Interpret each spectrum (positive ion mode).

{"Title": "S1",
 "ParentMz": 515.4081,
 "data": [[515.4074, 19, "C33H55O4+ precursor"], [513.3850, 9], [460.3551, 19], [459.3445, 32, "C29H47O4+ loss of C4H8"], [441.3443, 10], [320.2682, 11], [319.2639, 100, "C21H35O2+ loss of C12H20O2"], [319.2246, 13, "C20H31O3+ loss of C13H24O"], [279.2270, 11], [197.1569, 13], [195.1536, 8], [173.1285, 8], [153.0914, 10, "C9H13O2+"], [142.9373, 22]]}
Annotation: Tentative composition C33H55O4+. A better scan would help confirm this. Estimated probability 0.81. Retention 12.3 min.

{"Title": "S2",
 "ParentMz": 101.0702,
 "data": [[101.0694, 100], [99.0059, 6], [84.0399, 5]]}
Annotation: Tentative composition C4H9N2O+. A better scan would help confirm this. Retention 12.3 min.

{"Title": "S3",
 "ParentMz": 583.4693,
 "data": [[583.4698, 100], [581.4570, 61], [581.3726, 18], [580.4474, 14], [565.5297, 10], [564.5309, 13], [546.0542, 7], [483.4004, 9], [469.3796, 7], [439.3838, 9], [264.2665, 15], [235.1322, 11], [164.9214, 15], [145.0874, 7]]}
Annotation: Tentative composition C36H64NaO4+. This ion alone may not settle the call. Retention 12.4 min.

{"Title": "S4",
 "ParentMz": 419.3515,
 "data": [[419.3533, 100, "C27H47O3+ precursor"], [417.3908, 5], [417.2523, 4], [417.1890, 4], [376.6582, 7], [321.1531, 4], [308.3187, 5], [232.0059, 7], [207.2090, 5, "C15H27+"], [175.0266, 4], [154.0593, 9], [153.0555, 77, "C8H9O3+"], [150.1331, 5], [141.0582, 4]]}
Annotation: C27H47O3+; most likely C27H46O3 as [M+H]+. No structure assigned. A better scan would help confirm this. Estimated probability 0.79. Retention 12.4 min.

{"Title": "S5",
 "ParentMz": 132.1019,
 "data": [[132.1015, 100, "C6H14NO2+ precursor"], [121.9612, 4], [120.0245, 5], [112.0161, 5], [111.0220, 7], [100.0084, 4], [98.0061, 4], [97.0122, 3], [87.0963, 3], [86.0954, 91, "C5H12N+ loss of CH2O2"]]}
Annotation: Tentatively Leucine, CC(C)CC(N)C(=O)O or a related isomer (C6H13NO2, [M+H]+). A better scan would help confirm this. Estimated probability 0.59. Retention 12.4 min.
Candidates for C6H13NO2 [M+H]+, with the chance of each: Leucine, CC(C)CC(N)C(=O)O 59%; Isoleucine, CCC(C)C(N)C(=O)O 5%; none of these 36%

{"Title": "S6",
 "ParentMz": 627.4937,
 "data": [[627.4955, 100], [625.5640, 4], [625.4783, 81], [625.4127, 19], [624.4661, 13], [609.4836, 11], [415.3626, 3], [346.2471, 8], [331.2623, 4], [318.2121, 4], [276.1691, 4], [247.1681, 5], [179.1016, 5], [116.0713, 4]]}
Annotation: Tentative composition C38H68NaO5+. This ion alone may not settle the call. Retention 12.5 min.

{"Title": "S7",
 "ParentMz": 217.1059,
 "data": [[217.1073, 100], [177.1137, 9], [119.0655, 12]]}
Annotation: Reads as inorganic or metal-containing ion. A better scan would help confirm this. Estimated probability 0.77. Retention 12.5 min.

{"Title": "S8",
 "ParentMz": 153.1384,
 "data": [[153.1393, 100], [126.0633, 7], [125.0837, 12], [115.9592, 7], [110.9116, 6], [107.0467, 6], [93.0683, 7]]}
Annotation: Ion formula C9H17N2+; adduct and structure open. A better scan would help confirm this. Retention 12.5 min.

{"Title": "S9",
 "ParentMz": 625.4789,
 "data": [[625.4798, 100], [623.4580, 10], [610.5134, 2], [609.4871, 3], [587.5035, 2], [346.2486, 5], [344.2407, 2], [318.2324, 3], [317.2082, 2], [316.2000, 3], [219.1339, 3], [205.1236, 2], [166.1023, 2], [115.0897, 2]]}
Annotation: Tentative composition C40H65O5+. A better scan would help confirm this. Retention 12.5 min.

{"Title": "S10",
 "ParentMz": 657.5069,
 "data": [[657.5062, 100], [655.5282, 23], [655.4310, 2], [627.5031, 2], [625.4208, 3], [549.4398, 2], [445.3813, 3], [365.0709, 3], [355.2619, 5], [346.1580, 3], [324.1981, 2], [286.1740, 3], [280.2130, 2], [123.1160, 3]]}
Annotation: Tentative composition C39H70NaO6+. A better scan would help confirm this. Retention 12.5 min.

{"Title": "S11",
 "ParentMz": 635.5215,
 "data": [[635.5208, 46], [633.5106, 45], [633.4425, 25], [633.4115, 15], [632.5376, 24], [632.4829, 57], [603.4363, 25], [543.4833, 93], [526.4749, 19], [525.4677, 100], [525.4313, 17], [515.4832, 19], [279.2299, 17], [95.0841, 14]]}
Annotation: Ion formula C39H71O6+; adduct and structure open. A better scan would help confirm this. Retention 12.6 min.

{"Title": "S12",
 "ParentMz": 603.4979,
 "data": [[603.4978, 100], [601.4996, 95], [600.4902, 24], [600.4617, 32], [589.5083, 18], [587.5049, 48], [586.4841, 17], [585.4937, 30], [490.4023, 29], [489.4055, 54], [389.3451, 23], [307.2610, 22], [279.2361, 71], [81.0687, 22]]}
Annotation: Ion formula C38H67O5+; adduct and structure open. A better scan would help confirm this. Retention 12.6 min.

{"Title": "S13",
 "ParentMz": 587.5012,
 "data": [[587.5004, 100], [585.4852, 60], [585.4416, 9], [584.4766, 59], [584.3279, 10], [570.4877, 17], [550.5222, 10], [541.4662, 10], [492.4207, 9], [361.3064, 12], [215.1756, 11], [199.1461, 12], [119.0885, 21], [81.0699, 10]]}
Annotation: Tentative composition C38H67O4+. A better scan would help confirm this. Retention 12.6 min.

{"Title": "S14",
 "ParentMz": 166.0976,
 "data": [[166.0969, 100, "C8H12N3O+ precursor"], [148.0894, 7], [131.9600, 10], [126.1045, 8], [125.0699, 10, "C6H9N2O+ loss of C2H3N"], [124.0862, 82, "C6H10N3+ loss of C2H2O"], [123.9698, 9], [120.0808, 30], [107.0623, 12], [84.0441, 11, "C4H6NO+ loss of C4H6N2"], [83.0609, 23, "C4H7N2+ loss of C4H5NO"]]}
Annotation: C8H12N3O+; most likely C8H11N3O as [M+H]+. No structure assigned. Estimated probability 0.83. Retention 12.7 min.

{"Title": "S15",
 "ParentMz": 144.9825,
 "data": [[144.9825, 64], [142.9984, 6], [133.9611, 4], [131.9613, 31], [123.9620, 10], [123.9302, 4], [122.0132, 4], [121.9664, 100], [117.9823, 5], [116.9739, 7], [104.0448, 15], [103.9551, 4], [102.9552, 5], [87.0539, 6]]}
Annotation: Reads as inorganic or metal-containing ion. Estimated probability 0.80. Retention 12.7 min.

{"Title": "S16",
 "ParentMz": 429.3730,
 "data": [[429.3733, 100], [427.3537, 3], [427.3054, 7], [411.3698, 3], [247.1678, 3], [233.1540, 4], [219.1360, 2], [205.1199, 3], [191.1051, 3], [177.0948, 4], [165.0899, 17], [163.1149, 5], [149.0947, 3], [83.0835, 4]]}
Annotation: Ion formula C29H49O2+; adduct and structure open. Retention 12.7 min.

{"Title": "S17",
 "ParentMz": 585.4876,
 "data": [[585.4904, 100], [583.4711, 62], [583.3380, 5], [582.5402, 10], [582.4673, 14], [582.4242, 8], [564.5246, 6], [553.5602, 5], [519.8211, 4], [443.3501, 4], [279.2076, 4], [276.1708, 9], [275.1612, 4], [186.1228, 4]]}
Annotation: Tentative composition C38H65O4+. A better scan would help confirm this. Retention 12.8 min.

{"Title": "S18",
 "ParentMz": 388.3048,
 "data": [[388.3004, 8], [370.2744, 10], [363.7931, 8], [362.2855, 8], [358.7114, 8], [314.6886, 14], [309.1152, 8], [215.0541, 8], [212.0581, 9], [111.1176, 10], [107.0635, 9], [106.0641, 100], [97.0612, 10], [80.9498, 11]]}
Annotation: Formula candidates: C21H42NO5+ (29% of fragment height). By mass alone: 111.1176 C8H15+. Retention 12.8 min.

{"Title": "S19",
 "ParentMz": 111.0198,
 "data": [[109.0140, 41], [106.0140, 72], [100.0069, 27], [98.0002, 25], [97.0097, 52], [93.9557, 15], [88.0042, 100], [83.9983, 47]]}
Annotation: Tentative composition C2H8O3P+. A better scan would help confirm this. Much of the strong signal is not assigned to this ion. Retention 12.8 min.

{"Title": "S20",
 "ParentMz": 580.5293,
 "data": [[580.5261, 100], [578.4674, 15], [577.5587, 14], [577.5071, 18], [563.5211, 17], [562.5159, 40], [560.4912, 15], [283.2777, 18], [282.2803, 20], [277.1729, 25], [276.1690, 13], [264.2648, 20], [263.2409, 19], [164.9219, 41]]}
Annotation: Tentative composition C36H70NO4+. Retention 12.8 min.

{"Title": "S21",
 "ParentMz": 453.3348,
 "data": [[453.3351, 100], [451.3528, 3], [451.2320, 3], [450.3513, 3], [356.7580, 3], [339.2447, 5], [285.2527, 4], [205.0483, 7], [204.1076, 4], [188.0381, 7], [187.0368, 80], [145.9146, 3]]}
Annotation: Tentative composition C30H45O3+. A better scan would help confirm this. Retention 12.9 min.

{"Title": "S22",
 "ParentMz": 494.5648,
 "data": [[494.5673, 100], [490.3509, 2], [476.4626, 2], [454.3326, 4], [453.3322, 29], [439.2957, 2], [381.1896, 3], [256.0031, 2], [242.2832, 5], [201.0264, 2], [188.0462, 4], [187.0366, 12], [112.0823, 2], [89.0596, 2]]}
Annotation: By mass alone: 89.0596 C4H9O2+. Retention 12.9 min.

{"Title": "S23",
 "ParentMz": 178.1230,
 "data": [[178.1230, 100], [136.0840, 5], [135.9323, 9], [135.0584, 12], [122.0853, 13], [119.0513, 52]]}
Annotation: Tentative composition C11H16NO+. A better scan would help confirm this. Retention 12.9 min.

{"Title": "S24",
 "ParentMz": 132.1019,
 "data": [[132.1015, 100, "C6H14NO2+ precursor"], [121.9645, 3], [121.0251, 3], [116.9716, 2], [111.0175, 5], [109.0207, 6], [103.0548, 4], [101.0086, 3], [88.0015, 2], [87.0976, 7], [86.0953, 76, "C5H12N+ loss of CH2O2"], [78.9976, 3]]}
Annotation: Tentatively Leucine, CC(C)CC(N)C(=O)O or a related isomer (C6H13NO2, [M+H]+). A better scan would help confirm this. Estimated probability 0.59. Retention 13.0 min.
Candidates for C6H13NO2 [M+H]+, with the chance of each: Leucine, CC(C)CC(N)C(=O)O 59%; Isoleucine, CCC(C)C(N)C(=O)O 5%; none of these 36%

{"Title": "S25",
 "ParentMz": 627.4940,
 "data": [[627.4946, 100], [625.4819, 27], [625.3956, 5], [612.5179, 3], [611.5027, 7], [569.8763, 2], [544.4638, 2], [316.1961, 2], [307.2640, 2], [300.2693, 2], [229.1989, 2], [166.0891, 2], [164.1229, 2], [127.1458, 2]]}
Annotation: Tentative composition C40H67O5+. A better scan would help confirm this. Retention 13.1 min.

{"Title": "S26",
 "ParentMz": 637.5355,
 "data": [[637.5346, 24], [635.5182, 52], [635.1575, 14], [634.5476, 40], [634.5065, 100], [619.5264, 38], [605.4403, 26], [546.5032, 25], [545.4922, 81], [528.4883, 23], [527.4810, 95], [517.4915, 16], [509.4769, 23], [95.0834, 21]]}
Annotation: Tentative composition C39H73O6+. A better scan would help confirm this. Retention 13.1 min.

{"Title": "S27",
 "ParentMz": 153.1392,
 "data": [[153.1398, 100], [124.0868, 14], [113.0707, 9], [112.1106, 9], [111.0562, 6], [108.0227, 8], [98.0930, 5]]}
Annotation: Tentative composition C9H17N2+. A better scan would help confirm this. Retention 13.1 min.

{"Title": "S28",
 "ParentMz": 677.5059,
 "data": [[677.5082, 100, "C37H70N2NaO7+ precursor"], [675.5574, 6], [675.5106, 8], [674.5512, 6], [674.4931, 3], [611.5023, 5], [607.4648, 6], [591.5303, 3], [590.4811, 4, "C36H64NO5+ loss of CH6NNaO2"], [571.0596, 4], [436.2867, 4], [435.2783, 6, "C22H40N2NaO5+"], [369.3471, 4], [348.2503, 6]]}
Annotation: C37H70N2NaO7+; most likely C37H70N2O7 as [M+Na]+. No structure assigned. A better scan would help confirm this. Estimated probability 0.87. Retention 13.1 min.
Candidates for C37H70N2O7 [M+Na]+, with the chance of each: CC(C)CCCCCCCCCCCC(=O)OC(CCCCCCCCCCCC(C)C)CC(=O)NCC(=O)NC(CO)C(=O)O 39%; NAGlySer 15:0/17:0, CCCCCCCCCCCCCCC(=O)OC(CCCCCCCC)CCCCCCCC(=O)NCC(=O)NC(CO)C(=O)O 9%; CCCC(C)CCCCCCCCCC(CC(=O)NCC(=O)NC(CO)C(=O)O)OC(=O)CCCCCCCCCCCC(C)C 5%; none of these 47%

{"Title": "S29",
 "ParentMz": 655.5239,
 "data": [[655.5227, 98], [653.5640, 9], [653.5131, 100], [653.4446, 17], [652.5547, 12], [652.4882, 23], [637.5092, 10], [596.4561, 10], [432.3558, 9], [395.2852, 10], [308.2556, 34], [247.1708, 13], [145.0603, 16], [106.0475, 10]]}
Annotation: Ion formula C37H71N2O7+; adduct and structure open. A better scan would help confirm this. Retention 13.1 min.

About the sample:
Species: Mus musculus
MS platform: maXis
Preparation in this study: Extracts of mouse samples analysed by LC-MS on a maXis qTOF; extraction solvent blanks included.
Genotype: Cd8a knockout
Model: MUP-uPA
Study: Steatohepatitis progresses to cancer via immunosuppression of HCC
Keywords: HCC, NAFLD, NASH
MassIVE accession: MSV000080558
